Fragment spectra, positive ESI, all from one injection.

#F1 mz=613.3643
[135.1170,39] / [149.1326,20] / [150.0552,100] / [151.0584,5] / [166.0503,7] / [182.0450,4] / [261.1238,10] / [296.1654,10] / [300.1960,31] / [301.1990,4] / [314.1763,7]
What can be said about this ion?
Fragments with one fitting formula: 149.1326 C11H17+. No confident formula. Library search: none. RT 47.8 min.

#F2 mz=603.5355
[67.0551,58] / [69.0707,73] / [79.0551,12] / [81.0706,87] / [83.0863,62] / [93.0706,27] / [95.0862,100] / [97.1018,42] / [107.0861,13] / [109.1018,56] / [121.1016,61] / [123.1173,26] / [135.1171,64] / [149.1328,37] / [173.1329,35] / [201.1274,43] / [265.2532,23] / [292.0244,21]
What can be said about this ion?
Fragments with one fitting formula: 121.1016 C9H13+, 95.0862 C7H11+, 83.0863 C6H11+, 81.0706 C6H9+, 69.0707 C5H9+. No confident formula. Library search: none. RT 47.8 min.

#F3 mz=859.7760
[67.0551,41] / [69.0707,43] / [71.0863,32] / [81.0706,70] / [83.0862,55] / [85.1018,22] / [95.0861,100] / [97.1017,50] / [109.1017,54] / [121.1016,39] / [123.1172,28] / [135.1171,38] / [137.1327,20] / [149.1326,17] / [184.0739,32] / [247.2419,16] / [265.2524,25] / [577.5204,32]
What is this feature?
Fragments with one fitting formula: 109.1017 C8H13+, 97.1017 C7H13+, 95.0861 C7H11+, 83.0862 C6H11+, 81.0706 C6H9+. No confident formula. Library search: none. RT 47.9 min.

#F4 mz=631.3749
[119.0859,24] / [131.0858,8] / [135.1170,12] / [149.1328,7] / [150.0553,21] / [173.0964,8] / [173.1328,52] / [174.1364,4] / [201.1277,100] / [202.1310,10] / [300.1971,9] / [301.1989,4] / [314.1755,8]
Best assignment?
Fragments with one fitting formula: 149.1328 C11H17+, 131.0858 C10H11+, 119.0859 C9H11+. No confident formula. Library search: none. RT 48.1 min.

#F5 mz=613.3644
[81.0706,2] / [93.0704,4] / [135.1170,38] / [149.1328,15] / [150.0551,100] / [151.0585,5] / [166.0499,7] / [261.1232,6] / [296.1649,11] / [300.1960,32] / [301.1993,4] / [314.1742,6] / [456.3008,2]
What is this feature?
Fragments with one fitting formula: 149.1328 C11H17+. No confident formula. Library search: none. RT 48.1 min.

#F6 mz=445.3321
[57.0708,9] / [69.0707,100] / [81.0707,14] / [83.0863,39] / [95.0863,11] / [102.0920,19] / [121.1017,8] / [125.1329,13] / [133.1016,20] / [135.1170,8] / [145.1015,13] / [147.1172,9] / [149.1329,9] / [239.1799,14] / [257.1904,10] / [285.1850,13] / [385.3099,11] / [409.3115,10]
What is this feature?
Fragments with one fitting formula: 133.1016 C10H13+, 102.0920 C5H12NO+, 83.0863 C6H11+, 81.0707 C6H9+, 69.0707 C5H9+. No confident formula. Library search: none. RT 48.2 min.

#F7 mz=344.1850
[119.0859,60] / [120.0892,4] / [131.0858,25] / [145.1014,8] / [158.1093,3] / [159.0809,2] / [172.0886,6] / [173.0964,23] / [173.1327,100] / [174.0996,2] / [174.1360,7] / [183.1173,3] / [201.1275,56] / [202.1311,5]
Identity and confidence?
Fragments with one fitting formula: 145.1014 C11H13+, 131.0858 C10H11+, 119.0859 C9H11+. No confident formula. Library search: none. RT 48.2 min.

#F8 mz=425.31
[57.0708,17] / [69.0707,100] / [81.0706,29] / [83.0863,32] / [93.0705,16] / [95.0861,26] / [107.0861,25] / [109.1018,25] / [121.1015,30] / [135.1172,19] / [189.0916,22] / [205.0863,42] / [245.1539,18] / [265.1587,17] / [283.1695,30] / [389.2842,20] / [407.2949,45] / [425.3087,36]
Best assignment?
Fragments with one fitting formula: 121.1015 C9H13+, 95.0861 C7H11+, 83.0863 C6H11+, 81.0706 C6H9+, 69.0707 C5H9+. No confident formula. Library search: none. RT 48.4 min.

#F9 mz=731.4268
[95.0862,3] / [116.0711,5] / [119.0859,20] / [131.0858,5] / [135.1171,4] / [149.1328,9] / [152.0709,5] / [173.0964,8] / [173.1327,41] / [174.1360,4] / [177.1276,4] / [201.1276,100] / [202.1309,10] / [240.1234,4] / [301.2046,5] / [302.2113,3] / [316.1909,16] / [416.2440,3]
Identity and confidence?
Fragments with one fitting formula: 149.1328 C11H17+, 131.0858 C10H11+, 119.0859 C9H11+, 116.0711 C5H10NO2+. No confident formula. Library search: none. RT 48.5 min.

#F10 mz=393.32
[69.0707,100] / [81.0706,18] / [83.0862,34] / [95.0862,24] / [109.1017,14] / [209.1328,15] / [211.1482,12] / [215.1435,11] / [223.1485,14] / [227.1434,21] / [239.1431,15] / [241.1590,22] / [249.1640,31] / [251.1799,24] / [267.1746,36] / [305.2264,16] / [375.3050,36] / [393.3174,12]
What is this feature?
Fragments with one fitting formula: 109.1017 C8H13+, 95.0862 C7H11+, 83.0862 C6H11+, 81.0706 C6H9+, 69.0707 C5H9+. No confident formula. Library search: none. RT 48.6 min.

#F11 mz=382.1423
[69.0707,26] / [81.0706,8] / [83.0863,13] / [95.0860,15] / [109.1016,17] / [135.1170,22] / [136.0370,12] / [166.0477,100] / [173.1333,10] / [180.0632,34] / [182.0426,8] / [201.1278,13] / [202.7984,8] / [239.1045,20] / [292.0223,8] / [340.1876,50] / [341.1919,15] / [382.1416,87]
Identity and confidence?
Fragments with one fitting formula: 109.1016 C8H13+, 95.0860 C7H11+, 83.0863 C6H11+, 81.0706 C6H9+, 69.0707 C5H9+. No confident formula. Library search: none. RT 48.6 min.

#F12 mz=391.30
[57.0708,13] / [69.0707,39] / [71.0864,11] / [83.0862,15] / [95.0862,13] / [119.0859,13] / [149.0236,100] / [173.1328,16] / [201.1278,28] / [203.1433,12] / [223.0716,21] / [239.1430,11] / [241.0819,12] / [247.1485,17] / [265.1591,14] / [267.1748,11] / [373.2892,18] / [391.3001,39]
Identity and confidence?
Fragments with one fitting formula: 119.0859 C9H11+, 95.0862 C7H11+, 83.0862 C6H11+, 69.0707 C5H9+, 57.0708 C4H9+. No confident formula. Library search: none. RT 48.6 min.

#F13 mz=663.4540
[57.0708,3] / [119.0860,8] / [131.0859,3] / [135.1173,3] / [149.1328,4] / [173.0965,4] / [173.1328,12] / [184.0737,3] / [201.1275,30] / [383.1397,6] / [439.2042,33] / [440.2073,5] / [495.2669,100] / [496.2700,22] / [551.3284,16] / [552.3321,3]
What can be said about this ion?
Fragments with one fitting formula: 119.0860 C9H11+. No confident formula. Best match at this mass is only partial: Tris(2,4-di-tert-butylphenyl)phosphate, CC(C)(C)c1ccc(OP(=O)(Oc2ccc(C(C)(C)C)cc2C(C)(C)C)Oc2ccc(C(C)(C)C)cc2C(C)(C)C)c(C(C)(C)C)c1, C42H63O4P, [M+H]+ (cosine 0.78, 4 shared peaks). RT 48.6 min.

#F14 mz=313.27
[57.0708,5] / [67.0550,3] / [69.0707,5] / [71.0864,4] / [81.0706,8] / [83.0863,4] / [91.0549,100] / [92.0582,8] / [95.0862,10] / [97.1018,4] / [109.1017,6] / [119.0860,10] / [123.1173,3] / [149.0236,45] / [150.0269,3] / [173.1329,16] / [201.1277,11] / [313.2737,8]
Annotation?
Fragments with one fitting formula: 109.1017 C8H13+, 95.0862 C7H11+, 91.0549 C7H7+, 81.0706 C6H9+. No confident formula. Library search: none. RT 48.6 min.

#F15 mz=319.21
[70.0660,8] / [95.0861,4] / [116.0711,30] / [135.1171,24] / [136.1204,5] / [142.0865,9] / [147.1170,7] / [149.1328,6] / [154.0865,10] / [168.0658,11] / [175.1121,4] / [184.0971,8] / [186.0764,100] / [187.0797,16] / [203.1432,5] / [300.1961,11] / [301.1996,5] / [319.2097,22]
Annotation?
Fragments with one fitting formula: 149.1328 C11H17+, 147.1170 C11H15+, 116.0711 C5H10NO2+, 70.0660 C4H8N+. No confident formula. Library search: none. RT 48.7 min.

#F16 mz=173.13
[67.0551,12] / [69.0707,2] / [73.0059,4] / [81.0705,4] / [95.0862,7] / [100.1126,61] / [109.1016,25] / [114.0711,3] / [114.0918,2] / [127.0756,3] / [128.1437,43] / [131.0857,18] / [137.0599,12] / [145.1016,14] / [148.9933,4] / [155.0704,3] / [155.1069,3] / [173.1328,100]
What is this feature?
Fragments with one fitting formula: 109.1016 C8H13+, 100.1126 C6H14N+, 95.0862 C7H11+, 81.0705 C6H9+, 67.0551 C5H7+. No confident formula. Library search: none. RT 48.7 min.

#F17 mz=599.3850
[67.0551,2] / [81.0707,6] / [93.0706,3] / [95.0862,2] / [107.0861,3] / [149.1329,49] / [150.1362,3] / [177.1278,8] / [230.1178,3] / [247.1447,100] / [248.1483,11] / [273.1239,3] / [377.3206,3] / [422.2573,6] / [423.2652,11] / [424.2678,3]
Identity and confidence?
Fragments with one fitting formula: 149.1329 C11H17+, 81.0707 C6H9+. No confident formula. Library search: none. RT 48.8 min.

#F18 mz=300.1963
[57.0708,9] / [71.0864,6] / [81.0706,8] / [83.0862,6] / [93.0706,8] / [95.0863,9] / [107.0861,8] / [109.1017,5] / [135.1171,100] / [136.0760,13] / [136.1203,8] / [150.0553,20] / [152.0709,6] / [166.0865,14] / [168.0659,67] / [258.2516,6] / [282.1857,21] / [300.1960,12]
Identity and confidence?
Fragments with one fitting formula: 107.0861 C8H11+, 95.0863 C7H11+, 93.0706 C7H9+, 81.0706 C6H9+, 57.0708 C4H9+. No confident formula. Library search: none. RT 48.8 min.

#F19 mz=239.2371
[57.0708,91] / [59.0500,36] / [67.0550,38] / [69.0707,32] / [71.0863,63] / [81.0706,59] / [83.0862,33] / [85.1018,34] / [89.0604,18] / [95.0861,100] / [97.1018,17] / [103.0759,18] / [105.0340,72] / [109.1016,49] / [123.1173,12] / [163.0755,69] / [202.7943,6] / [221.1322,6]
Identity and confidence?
Fragments with one fitting formula: 109.1016 C8H13+, 95.0861 C7H11+, 81.0706 C6H9+, 71.0863 C5H11+, 57.0708 C4H9+. No confident formula. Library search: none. RT 48.8 min.

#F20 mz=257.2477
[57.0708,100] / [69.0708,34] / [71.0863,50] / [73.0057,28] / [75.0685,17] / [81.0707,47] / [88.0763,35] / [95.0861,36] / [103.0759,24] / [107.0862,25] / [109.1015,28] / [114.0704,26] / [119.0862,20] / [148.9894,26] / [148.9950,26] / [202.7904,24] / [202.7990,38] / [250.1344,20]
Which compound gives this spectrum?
Fragments with one fitting formula: 103.0759 C5H11O2+, 71.0863 C5H11+, 69.0708 C5H9+, 57.0708 C4H9+. No confident formula. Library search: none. RT 48.9 min.

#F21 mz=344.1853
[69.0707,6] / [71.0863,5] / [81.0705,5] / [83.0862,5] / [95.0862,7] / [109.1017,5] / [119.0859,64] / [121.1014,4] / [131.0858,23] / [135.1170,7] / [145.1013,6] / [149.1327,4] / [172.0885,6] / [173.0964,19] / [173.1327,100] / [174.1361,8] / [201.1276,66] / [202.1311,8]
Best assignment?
Fragments with one fitting formula: 145.1013 C11H13+, 131.0858 C10H11+, 119.0859 C9H11+, 95.0862 C7H11+, 69.0707 C5H9+. No confident formula. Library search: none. RT 48.9 min.

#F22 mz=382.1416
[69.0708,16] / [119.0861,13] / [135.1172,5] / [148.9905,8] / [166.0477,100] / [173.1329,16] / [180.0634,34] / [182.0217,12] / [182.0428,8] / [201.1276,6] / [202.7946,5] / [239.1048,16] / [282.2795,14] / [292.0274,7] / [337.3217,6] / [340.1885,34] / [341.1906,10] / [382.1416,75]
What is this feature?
Fragments with one fitting formula: 119.0861 C9H11+, 69.0708 C5H9+. No confident formula. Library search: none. RT 48.9 min.

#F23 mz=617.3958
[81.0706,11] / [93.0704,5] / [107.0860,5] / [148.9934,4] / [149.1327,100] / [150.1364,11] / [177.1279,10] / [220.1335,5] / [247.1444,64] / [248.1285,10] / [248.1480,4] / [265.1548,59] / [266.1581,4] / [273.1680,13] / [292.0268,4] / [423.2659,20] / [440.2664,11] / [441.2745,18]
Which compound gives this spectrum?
Fragments with one fitting formula: 149.1327 C11H17+, 81.0706 C6H9+. No confident formula. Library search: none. RT 49.0 min.

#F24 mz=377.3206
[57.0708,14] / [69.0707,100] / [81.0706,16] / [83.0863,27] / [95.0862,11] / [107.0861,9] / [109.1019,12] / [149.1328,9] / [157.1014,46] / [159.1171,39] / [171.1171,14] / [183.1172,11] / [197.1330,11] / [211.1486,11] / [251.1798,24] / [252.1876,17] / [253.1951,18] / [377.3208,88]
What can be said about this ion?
Fragments with one fitting formula: 159.1171 C12H15+, 157.1014 C12H13+, 83.0863 C6H11+, 81.0706 C6H9+, 69.0707 C5H9+. No confident formula. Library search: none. RT 49.1 min.

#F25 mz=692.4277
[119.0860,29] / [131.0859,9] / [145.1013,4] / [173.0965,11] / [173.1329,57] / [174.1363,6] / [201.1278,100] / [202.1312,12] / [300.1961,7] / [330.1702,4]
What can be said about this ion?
Fragments with one fitting formula: 131.0859 C10H11+, 119.0860 C9H11+. No confident formula. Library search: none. RT 49.2 min.

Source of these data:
Organism or sample type: Aspergillus aculeatus
Acquired on: Q Exactive
Study: FAC-MS A terreus
Keywords: FAC-MS
Accession: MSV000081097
